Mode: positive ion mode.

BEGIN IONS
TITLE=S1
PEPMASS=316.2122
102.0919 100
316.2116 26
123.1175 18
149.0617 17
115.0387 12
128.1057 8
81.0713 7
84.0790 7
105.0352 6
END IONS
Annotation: C16H30NO5+; most likely C16H29NO5 as [M+H]+. No structure assigned. RT = 2.8 min.
Annotated peaks: 102.0919: C5H12NO+; 115.0387: C5H7O3+; 123.1175: C9H15+; 316.2116: precursor
Chance of each structure for C16H29NO5 [M+H]+: 11% COC(=O)CCC(=O)OCCN1C(C)(C)CC(O)CC1(C)C; 3% CC1(C)CC(OC(=O)CCCC(=O)O)CC(C)(C)N1CCO (in silico); 3% COC(=O)CCC(=O)OC1CC(C)(C)N(CCO)C(C)(C)C1 (in silico); 83% other

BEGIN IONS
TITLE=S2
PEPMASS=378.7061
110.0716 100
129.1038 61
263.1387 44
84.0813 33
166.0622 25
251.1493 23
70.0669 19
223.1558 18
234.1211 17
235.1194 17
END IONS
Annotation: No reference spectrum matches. Formula: undetermined. Fragments with one fitting formula: 110.0716 C5H8N3+, 84.0813 C5H10N+. RT = 3.3 min

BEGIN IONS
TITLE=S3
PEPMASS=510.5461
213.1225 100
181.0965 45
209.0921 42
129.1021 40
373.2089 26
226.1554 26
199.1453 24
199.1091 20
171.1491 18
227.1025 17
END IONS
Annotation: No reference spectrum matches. Formula: undetermined. RT = 3.4 min

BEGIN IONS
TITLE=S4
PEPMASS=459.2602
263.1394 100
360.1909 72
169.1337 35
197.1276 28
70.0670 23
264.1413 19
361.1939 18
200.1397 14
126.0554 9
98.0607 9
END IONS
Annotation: C24H35N4O5+; most likely C24H34N4O5 as [M+H]+. No structure assigned. RT = 3.8 min

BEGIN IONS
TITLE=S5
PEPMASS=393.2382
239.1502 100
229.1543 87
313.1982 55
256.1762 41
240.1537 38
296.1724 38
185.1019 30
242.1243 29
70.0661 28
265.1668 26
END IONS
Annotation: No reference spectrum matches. Formula: undetermined. RT = 4.1 min

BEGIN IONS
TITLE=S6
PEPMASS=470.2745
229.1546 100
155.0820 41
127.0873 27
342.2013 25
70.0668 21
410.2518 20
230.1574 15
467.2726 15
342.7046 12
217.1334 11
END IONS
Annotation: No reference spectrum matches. Formula: undetermined. Fragments with one fitting formula: 155.0820 C7H11N2O2+, 127.0873 C6H11N2O+. RT = 4.1 min

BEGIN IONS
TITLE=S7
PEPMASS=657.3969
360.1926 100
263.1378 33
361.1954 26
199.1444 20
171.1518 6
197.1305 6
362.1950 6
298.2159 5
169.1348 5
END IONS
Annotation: [M+H]+ of C34H52N6O7; probably CC(C)C(N)C(=O)NC(C(=O)NC(C(=O)N1CCCC1C(=O)N1CCCC1C(=O)NC(Cc1ccccc1)C(=O)O)C(C)C)C(C)C or a near isomer. RT = 4.4 min.
Annotated peaks: 169.1348: C9H17N2O+; 199.1444: C10H19N2O2+; 360.1926: C19H26N3O4+
Chance of each structure for C34H52N6O7 [M+H]+: 72% CC(C)C(N)C(=O)NC(C(=O)NC(C(=O)N1CCCC1C(=O)N1CCCC1C(=O)NC(Cc1ccccc1)C(=O)O)C(C)C)C(C)C; 28% other

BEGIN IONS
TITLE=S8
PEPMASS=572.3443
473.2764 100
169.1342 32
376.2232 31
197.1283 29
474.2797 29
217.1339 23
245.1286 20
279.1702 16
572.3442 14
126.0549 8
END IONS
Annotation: [M+H]+ of C30H45N5O6; a weak lead is CC(C)CC(NC(=O)C(Cc1ccccc1)NC(=O)C1CCCN1C(=O)C1CCCN1C(=O)C(N)C(C)C)C(=O)O or something close to it. RT = 4.4 min.
Annotated peaks: 126.0549: C6H8NO2+; 169.1342: C9H17N2O+; 197.1283: C10H17N2O2+; 217.1339: C13H17N2O+; 245.1286: C14H17N2O2+; 279.1702: C15H23N2O3+; 376.2232: C20H30N3O4+; 473.2764: C25H37N4O5+ (C5H9NO lost); 572.3442: precursor
Chance of each structure for C30H45N5O6 [M+H]+: 55% CC(C)CC(NC(=O)C(Cc1ccccc1)NC(=O)C1CCCN1C(=O)C1CCCN1C(=O)C(N)C(C)C)C(=O)O; 5% CCC(C)C(NC(=O)C(Cc1ccccc1)NC(=O)C1CCCN1C(=O)C1CCCN1C(=O)C(N)C(C)C)C(=O)O (in silico); 40% other

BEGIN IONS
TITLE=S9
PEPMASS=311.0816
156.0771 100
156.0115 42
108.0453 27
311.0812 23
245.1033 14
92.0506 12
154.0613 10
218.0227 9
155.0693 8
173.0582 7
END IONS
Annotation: Likely Sulfadimethoxine, COc1cc(NS(=O)(=O)c2ccc(N)cc2)nc(OC)n1 (C12H14N4O4S, [M+H]+). RT = 4.4 min.
Annotated peaks: 92.0506: C6H6N+ (piece *c1ccc(N)cc1); 108.0453: C6H6NO+; 154.0613: C6H8N3O2+ (piece *Nc1cc(OC)nc(OC)n1); 156.0115: C6H6NO2S+ (piece *S(=O)(=O)c1ccc(N)cc1); 156.0771: C6H10N3O2+ (piece *Nc1cc(OC)nc(OC)n1); 218.0227: C6H8N3O4S+ (piece *S(=O)(=O)Nc1cc(OC)nc(OC)n1); 245.1033: C12H13N4O2+ (H2O2S lost); 311.0812: precursor
Chance of each structure for C12H14N4O4S [M+H]+: 79% Sulfadimethoxine, COc1cc(NS(=O)(=O)c2ccc(N)cc2)nc(OC)n1; 9% sulphamoprine, COc1cc(OC)nc(NS(=O)(=O)c2ccc(N)cc2)n1; 5% Sulfadoxine, COc1ncnc(NS(=O)(=O)c2ccc(N)cc2)c1OC; 7% other

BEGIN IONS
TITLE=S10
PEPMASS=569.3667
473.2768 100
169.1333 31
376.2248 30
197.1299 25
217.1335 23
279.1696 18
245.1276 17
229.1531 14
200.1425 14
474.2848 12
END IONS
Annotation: C27H49N6O7+; most likely C27H48N6O7 as [M+H]+. No structure assigned. RT = 4.5 min.
Annotated peaks: 169.1333: C9H17N2O+; 197.1299: C10H17N2O2+; 217.1335: C13H17N2O+; 245.1276: C12H15N5O+•; 279.1696: C13H21N5O2+•; 376.2248: C20H30N3O4+; 473.2768: C25H37N4O5+ (C2H12N2O2 lost); 474.2848: C25H38N4O5+•

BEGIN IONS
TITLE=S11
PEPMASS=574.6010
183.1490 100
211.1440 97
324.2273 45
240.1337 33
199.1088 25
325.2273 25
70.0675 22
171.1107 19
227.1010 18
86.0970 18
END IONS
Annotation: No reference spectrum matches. Formula: undetermined. Fragments with one fitting formula: 86.0970 C5H12N+. RT = 4.7 min

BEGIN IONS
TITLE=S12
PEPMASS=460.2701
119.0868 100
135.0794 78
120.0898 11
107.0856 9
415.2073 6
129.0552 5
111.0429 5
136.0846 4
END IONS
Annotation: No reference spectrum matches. Formula: undetermined. Fragments with one fitting formula: 129.0552 C6H9O3+, 107.0856 C8H11+. RT = 6.4 min

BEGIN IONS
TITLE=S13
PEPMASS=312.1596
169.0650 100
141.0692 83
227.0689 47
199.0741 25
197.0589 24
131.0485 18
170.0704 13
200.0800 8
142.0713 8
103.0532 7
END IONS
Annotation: Ion formula C19H22NO3+; adduct and structure open. This scan alone may not settle the call. RT = 6.7 min

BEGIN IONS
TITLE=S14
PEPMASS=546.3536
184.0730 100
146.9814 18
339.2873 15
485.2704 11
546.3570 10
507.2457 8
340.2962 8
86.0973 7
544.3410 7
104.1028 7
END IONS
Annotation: Tentative composition C26H54NNaO7P+. Another ion of the same compound would help confirm this. RT = 7.2 min.
Annotated peaks: 86.0973: C5H12N+; 146.9814: C2H5NaO4P+; 339.2873: C19H40NaO3+; 546.3570: precursor

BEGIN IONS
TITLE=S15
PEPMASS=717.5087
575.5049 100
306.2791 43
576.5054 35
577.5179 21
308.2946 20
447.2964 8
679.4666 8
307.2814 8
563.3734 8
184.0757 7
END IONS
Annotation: Tentative composition C39H74O9P+. This scan alone may not settle the call. RT = 9.7 min.
Annotated peaks: 563.3734: C29H56O8P+; 575.5049: C37H67O4+; 577.5179: C37H69O4+
Chance of each structure for C39H73O9P [M+H]+: 13% Phosphatidyl ethanol, CCCCCCC=CCCCCCCCC(=O)OC(COC(=O)CCCCCCCC=CCCCCCCCC)COP(=O)(O)OCCO; 5% CCCCCC=CCC=CCCCCCCCC(=O)OC(COC(=O)CCCCCCCCCCCCCCC)COP(=O)(O)OCCO (in silico); 82% other

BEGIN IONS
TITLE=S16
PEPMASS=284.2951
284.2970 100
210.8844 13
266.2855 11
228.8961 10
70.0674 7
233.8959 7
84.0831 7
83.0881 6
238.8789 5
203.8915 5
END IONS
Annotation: C18H38NO+; most likely C18H37NO as [M+H]+. No structure assigned. RT = 9.8 min

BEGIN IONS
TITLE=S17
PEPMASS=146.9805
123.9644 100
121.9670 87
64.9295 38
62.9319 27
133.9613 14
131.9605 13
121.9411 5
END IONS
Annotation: Reads as inorganic or metal-containing ion. RT = 9.9 min

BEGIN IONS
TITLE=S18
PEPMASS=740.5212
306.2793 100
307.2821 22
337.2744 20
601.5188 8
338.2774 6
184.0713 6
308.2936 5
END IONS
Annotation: [M+H]+ of C41H74NO8P; a weak lead is LNAPE 18:2/N-18:2, CCCCCC=CCC=CCCCCCCCC(=O)NCCOP(=O)(O)OCC(O)COC(=O)CCCCCCCC=CCC=CCCCCC or something close to it. Class: Glycerophospholipids. RT = 10.1 min.
Annotated peaks: 306.2793: C20H36NO+; 337.2744: C21H37O3+; 601.5188: C39H69O4+
Chance of each structure for C41H74NO8P [M+H]+: 63% LNAPE 18:2/N-18:2, CCCCCC=CCC=CCCCCCCCC(=O)NCCOP(=O)(O)OCC(O)COC(=O)CCCCCCCC=CCC=CCCCCC; 37% other

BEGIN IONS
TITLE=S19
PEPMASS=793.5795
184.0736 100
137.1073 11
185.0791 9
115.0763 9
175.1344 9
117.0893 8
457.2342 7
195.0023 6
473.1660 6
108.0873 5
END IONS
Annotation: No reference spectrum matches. Formula: undetermined. Fragments with one fitting formula: 137.1073 C8H13N2+, 115.0763 C6H11O2+. RT = 10.4 min

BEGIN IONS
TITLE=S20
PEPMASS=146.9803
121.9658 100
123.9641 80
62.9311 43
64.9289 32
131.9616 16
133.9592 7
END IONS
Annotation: Reads as inorganic or metal-containing ion. RT = 10.4 min

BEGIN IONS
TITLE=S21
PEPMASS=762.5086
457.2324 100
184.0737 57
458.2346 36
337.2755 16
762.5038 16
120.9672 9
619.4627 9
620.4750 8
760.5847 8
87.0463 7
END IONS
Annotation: Ion formula C41H74NNaO8P+; adduct and structure open. RT = 10.5 min.
Annotated peaks: 337.2755: C21H37O3+; 457.2324: C21H39NaO7P+; 762.5038: precursor

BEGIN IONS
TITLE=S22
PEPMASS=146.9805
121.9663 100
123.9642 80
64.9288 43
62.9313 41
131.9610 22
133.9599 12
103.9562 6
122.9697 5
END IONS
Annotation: Reads as inorganic or metal-containing ion. RT = 10.9 min

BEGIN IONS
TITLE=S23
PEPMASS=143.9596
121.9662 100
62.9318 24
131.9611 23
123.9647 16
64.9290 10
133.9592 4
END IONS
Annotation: Reads as inorganic or metal-containing ion. RT = 11.2 min

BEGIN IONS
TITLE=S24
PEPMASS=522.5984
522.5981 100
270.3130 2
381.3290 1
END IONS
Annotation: Ion formula C36H76N+; adduct and structure open. This scan alone may not settle the call. RT = 11.2 min

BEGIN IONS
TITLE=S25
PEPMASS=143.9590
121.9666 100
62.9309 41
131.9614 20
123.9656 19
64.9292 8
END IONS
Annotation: Reads as inorganic or metal-containing ion. RT = 11.2 min

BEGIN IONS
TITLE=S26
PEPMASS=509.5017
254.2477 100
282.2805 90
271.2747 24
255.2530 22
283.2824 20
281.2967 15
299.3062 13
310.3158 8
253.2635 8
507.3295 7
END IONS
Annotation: [M+H]+ of C32H64N2O2; a weak lead is N-[2-(tetradecanoylamino)ethyl]hexadecanamide, CCCCCCCCCCCCCCCC(=O)NCCNC(=O)CCCCCCCCCCCCC or something close to it. RT = 11.2 min.
Annotated peaks: 253.2635: C16H33N2+; 254.2477: C16H32NO+; 271.2747: C16H35N2O+; 281.2967: C18H37N2+; 282.2805: C18H36NO+; 299.3062: C18H39N2O+
Chance of each structure for C32H64N2O2 [M+H]+: 50% N-[2-(tetradecanoylamino)ethyl]hexadecanamide, CCCCCCCCCCCCCCCC(=O)NCCNC(=O)CCCCCCCCCCCCC; 50% other

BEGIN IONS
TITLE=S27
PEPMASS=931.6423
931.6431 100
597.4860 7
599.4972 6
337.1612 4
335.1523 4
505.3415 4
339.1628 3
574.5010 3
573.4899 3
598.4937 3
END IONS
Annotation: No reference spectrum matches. Formula: undetermined. RT = 11.3 min

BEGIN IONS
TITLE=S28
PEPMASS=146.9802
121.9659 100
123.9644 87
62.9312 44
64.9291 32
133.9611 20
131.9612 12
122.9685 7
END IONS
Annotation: Reads as inorganic or metal-containing ion. RT = 11.5 min

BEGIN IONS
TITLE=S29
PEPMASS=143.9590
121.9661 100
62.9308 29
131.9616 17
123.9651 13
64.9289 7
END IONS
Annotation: Reads as inorganic or metal-containing ion. RT = 11.7 min

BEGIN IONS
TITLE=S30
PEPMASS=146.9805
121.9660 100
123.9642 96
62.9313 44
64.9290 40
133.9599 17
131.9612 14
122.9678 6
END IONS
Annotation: Reads as inorganic or metal-containing ion. RT = 12.0 min

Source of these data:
Source given for the study: food metagenome
MS platform: maXis
Extract: ethanol
Method: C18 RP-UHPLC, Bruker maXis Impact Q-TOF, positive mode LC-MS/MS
Material: food and beverage
Title: Global Foodomics dataset 3500
